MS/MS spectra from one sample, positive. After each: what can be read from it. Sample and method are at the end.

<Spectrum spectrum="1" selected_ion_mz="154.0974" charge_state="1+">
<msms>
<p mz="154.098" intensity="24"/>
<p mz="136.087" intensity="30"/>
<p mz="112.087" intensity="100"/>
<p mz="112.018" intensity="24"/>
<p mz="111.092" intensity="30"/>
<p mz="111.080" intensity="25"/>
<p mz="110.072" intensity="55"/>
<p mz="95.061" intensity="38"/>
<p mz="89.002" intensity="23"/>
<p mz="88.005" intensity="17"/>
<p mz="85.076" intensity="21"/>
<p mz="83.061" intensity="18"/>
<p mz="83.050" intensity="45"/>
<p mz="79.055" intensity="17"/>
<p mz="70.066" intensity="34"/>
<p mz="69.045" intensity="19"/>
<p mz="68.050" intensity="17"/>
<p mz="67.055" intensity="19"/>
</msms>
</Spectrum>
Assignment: Neutral losses: H2O to 136.087, C2H2O to 112.087, HNCO to 111.092. [M+H]+ of C7H11N3O; a weak lead is N-Acetylhistamine, CC(=O)NCCc1c[nH]cn1 or something close to it. Estimated probability 0.65. It comes off at 4.3 min.
Ranked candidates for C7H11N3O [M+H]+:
N-Acetylhistamine, CC(=O)NCCc1c[nH]cn1: 43%
not listed: 57%

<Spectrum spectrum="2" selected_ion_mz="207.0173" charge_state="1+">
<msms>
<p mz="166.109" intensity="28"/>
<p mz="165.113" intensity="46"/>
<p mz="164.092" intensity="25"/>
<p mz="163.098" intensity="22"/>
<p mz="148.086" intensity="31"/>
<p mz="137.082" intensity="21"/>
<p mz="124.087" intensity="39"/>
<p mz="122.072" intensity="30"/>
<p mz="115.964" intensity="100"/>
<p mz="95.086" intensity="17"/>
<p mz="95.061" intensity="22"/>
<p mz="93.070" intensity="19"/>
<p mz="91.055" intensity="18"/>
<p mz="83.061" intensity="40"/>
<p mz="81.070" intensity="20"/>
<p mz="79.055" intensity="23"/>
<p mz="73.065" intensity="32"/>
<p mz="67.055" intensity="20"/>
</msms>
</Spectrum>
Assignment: Fragments with one fitting formula: 95.061 C5H7N2+, 83.061 C4H7N2+. It comes off at 4.1 min.

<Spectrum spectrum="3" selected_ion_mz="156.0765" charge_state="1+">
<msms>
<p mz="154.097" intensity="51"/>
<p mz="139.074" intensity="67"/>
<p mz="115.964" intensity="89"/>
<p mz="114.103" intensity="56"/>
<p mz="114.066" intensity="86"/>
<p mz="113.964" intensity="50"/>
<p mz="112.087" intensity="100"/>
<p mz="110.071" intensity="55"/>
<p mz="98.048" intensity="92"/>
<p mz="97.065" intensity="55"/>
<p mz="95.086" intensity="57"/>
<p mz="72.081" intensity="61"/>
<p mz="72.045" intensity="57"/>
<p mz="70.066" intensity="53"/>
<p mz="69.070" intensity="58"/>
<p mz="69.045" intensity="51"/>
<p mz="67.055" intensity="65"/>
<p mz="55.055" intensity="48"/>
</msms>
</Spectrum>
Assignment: Neutral losses: C2H2O to 114.066, CO2 to 112.087, CH2O2 to 110.071. C6H10N3O2+; most likely C6H9N3O2 as [M+H]+. No structure assigned. Estimated probability 0.71. It comes off at 4.1 min.

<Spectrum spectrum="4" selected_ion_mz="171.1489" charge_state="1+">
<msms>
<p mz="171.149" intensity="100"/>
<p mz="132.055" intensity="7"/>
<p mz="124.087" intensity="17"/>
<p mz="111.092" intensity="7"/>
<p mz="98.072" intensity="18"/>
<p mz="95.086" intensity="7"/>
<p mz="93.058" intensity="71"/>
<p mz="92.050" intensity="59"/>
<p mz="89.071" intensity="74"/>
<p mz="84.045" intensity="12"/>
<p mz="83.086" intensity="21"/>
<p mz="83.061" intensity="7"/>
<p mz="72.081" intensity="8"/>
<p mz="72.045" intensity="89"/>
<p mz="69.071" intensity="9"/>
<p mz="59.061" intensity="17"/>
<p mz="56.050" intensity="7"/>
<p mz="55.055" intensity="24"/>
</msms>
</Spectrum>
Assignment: C9H19N2O+; most likely C9H18N2O as [M+H]+. No structure assigned. Estimated probability 0.87. It comes off at 4.1 min.
Ranked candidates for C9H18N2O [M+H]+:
3-Cyclohexyl-1,1-dimethylurea, CN(C)C(=O)NC1CCCCC1: 35%
not listed: 65%

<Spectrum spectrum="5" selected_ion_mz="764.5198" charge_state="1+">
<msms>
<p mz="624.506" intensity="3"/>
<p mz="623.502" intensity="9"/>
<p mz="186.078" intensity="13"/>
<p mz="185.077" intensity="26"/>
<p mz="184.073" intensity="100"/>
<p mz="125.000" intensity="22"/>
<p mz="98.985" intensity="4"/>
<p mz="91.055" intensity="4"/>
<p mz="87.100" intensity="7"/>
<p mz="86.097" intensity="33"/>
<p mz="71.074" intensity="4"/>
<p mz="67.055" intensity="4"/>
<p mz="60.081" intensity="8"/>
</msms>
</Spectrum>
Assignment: Best ion formula, uncertain: C43H75NO8P+. Estimated probability 0.76. It comes off at 4.0 min.

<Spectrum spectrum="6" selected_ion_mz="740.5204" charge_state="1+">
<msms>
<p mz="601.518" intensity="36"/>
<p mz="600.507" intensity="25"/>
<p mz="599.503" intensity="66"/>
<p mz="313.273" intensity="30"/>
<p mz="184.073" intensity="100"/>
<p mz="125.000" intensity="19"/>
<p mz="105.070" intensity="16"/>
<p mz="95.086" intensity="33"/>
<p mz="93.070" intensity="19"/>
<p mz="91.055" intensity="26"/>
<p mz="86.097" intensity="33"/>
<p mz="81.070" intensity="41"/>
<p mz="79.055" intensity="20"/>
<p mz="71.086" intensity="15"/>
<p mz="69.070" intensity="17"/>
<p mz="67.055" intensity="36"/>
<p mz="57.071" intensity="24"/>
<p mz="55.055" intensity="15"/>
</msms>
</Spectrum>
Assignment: Neutral losses: C2H8NO4P to 599.503. Best ion formula, uncertain: C41H75NO8P+. Estimated probability 0.89. It comes off at 4.1 min.

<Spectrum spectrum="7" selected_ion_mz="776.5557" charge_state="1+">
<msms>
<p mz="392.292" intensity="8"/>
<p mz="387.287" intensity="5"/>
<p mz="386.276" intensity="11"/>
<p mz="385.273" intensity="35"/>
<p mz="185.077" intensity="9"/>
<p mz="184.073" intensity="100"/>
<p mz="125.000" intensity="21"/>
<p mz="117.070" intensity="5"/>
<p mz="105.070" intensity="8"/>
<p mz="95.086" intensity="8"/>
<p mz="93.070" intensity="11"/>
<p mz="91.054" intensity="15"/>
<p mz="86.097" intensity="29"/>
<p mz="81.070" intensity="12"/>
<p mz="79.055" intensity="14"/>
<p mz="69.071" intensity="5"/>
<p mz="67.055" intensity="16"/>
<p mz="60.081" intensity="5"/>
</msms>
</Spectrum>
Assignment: Best ion formula, uncertain: C45H79NO7P+. Estimated probability 0.85. It comes off at 4.2 min.

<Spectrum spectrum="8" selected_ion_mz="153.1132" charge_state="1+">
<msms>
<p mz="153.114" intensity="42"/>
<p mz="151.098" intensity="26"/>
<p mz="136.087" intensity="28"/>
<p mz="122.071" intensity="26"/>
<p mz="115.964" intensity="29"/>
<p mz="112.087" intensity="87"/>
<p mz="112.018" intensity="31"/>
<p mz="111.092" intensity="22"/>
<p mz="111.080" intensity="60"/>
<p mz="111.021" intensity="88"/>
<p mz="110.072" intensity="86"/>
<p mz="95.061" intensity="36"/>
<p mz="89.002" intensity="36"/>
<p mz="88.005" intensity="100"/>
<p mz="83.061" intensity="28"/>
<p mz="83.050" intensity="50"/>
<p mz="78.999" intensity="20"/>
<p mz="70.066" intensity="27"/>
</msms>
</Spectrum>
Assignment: Neutral losses: NH3 to 136.087, CH5N to 122.071. Best ion formula, uncertain: C7H13N4+. Estimated probability 0.83. It comes off at 4.1 min.

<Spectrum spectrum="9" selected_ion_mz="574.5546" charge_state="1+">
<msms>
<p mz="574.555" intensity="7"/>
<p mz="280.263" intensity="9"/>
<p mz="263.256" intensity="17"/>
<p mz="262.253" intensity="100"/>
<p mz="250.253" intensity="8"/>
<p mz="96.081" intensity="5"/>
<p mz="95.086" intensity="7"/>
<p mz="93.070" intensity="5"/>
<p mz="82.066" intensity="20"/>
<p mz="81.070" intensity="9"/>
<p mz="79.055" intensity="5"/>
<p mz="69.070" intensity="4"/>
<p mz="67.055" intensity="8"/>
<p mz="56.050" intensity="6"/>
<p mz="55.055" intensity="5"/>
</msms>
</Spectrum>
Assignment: Likely the lipid Cer 38:2;O2 (C38H73NO3, [M+H-H2O]+). Estimated probability 0.73. It comes off at 4.2 min.

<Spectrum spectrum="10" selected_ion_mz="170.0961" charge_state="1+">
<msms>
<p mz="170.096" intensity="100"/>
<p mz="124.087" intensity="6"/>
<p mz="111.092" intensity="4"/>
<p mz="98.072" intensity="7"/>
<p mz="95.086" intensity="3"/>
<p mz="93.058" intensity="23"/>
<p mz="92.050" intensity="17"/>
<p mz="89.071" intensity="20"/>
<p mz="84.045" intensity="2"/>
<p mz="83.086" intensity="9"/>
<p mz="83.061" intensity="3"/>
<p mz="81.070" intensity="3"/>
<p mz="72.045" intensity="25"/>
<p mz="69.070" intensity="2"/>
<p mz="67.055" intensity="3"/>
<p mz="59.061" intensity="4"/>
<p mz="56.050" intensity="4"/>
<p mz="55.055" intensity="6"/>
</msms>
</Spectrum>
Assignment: Neutral losses: C6H6 to 92.050. The ion is C12H12N+. It comes off at 4.1 min.

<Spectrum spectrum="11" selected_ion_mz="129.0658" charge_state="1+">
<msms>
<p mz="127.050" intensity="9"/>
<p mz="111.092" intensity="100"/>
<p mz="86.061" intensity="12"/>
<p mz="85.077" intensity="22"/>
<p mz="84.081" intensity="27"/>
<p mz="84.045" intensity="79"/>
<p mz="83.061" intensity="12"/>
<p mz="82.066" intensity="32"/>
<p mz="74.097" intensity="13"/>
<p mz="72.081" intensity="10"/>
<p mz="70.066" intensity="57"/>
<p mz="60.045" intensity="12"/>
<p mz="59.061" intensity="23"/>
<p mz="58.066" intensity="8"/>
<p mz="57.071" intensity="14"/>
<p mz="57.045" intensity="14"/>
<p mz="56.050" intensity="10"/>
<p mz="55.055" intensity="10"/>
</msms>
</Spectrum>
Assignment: Neutral losses: HNCO to 86.061, CO2 to 85.077, CH3NO to 84.045, CH2O2 to 83.061. The ion is C5H9N2O2+. Estimated probability 1.00. It comes off at 4.2 min.
Ranked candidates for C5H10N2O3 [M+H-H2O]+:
Glutamine, NC(=O)CCC(N)C(=O)O: 18%
CC(=O)NCC(N)C(=O)O: 3%
not listed: 79%

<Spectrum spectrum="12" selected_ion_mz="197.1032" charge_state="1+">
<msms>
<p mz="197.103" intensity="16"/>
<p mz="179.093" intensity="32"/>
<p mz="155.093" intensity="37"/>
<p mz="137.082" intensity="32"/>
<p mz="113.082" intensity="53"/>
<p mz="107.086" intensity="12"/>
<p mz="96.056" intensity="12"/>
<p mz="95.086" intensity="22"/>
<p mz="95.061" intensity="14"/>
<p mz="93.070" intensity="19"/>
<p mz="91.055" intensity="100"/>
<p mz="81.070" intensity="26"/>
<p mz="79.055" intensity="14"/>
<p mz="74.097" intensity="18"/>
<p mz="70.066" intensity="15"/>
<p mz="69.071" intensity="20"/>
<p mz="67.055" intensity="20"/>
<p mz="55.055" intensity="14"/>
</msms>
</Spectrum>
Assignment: Neutral losses: H2O to 179.093, C2H2O to 155.093, C2H4O2 to 137.082. C8H13N4O2+; most likely C8H12N4O2 as [M+H]+. No structure assigned. This scan alone may not settle the call. Estimated probability 0.72. It comes off at 4.2 min.

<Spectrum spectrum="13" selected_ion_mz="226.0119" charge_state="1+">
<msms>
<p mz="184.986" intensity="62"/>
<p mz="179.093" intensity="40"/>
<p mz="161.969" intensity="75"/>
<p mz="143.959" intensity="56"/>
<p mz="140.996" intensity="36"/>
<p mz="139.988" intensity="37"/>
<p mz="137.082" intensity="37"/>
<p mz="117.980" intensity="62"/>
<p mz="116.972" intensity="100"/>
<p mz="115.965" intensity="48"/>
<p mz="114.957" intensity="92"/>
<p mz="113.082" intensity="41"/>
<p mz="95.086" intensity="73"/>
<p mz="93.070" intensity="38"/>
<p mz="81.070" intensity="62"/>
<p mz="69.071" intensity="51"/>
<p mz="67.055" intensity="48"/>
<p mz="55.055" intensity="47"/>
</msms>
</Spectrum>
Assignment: Likely inorganic or metal-containing ion. This scan alone may not settle the call. Estimated probability 0.78. It comes off at 4.4 min.

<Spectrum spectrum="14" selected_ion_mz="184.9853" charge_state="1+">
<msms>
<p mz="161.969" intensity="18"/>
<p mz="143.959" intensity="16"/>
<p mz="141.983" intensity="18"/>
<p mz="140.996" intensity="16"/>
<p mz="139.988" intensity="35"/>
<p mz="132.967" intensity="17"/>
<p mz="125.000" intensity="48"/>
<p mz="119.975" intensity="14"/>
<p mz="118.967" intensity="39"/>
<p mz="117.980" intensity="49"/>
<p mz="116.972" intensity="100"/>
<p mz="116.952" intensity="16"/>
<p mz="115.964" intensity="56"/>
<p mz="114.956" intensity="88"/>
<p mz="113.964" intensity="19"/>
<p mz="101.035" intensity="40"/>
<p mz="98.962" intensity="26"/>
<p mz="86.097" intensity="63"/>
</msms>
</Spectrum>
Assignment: Likely inorganic or metal-containing ion. Estimated probability 0.80. It comes off at 4.1 min.

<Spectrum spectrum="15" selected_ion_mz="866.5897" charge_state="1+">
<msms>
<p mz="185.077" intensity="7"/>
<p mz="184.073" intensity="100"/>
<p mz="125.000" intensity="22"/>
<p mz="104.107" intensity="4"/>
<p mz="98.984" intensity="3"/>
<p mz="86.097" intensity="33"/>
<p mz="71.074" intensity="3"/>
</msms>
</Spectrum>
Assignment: Tentatively the lipid PC 40:6;O2 (C48H84NO10P, [M+H]+). Estimated probability 0.70. It comes off at 4.2 min.

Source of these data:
Source: Mus musculus
Acquired on: Q Exactive
Method: C8 column, positive mode, Q Exactive
Extract: methanol-water (1:1)
Material: heart slices
Latitude and longitude as deposited: 35.19 N, 97.44 W
Dataset: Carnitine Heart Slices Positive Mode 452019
